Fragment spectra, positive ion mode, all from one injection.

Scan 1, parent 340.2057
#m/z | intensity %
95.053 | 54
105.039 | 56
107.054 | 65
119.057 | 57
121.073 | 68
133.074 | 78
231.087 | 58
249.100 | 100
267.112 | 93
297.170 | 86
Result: No formula scored well. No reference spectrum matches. Retention 5.8 min.

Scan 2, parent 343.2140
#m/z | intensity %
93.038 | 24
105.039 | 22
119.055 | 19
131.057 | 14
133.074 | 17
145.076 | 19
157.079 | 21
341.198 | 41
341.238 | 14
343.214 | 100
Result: By mass alone: 145.076 C9H9N2+. No formula scored well. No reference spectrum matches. Retention 6.5 min.

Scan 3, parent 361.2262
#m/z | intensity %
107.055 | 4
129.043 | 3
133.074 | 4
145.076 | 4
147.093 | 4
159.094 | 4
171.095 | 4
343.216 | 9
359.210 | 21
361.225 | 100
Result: By mass alone: 145.076 C9H9N2+. Ranked ion formulas (unconfirmed): C16H33N4O3S+ 0.34. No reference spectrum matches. Retention 0.7 min.

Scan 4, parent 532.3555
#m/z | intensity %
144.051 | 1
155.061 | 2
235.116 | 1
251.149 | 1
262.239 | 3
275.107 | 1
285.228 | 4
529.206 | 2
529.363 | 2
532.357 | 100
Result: No formula scored well. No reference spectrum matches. Retention 8.6 min.

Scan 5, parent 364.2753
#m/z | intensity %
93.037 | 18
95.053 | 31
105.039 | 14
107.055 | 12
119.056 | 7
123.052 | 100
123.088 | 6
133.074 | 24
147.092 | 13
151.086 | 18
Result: By mass alone: 151.086 C8H11N2O+. No formula scored well. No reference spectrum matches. Retention 2.1 min.

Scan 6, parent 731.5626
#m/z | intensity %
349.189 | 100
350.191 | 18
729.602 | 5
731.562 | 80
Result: Ranked ion formulas (unconfirmed): C40H81N2O5P2+ 0.15. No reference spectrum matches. Retention 11.5 min.

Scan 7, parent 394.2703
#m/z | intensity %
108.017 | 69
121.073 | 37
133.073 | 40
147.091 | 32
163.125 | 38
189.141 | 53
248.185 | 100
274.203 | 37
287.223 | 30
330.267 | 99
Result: Ranked ion formulas (unconfirmed): C21H36N3O4+ 0.23. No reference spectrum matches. Retention 10.2 min.

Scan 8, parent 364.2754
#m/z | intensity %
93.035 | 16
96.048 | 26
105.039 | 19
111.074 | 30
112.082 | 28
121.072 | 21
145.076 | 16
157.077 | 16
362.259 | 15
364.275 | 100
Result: By mass alone: 145.076 C9H9N2+. No formula scored well. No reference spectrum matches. Retention 0.9 min.

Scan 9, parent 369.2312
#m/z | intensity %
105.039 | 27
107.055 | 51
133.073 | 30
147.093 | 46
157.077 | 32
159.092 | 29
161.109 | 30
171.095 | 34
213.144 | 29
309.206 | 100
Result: No formula scored well. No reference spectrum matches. Retention 5.9 min.

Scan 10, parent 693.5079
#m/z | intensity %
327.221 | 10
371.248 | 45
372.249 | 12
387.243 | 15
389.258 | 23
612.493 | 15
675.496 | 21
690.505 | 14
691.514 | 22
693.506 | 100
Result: Losses from the precursor: H2O to 675.496. No formula scored well. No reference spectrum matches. Retention 10.1 min.

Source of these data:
Organism or sample type: Sarcophyton trocheliophorum
Acquired on: maXis
Material: soft coral crude extract
Setting: West Channel
Latitude and longitude as deposited: 7.54 N, 134.47 E
Extract: dichloromethane-methanol (1:1)
Method: C18 reverse phase, ESI positive, maXis
Title: Sarcophyton coral samples from Palau
Tags: Sarcophyton, cembrane, cembranoid, terpene, diterpene, Palau
MassIVE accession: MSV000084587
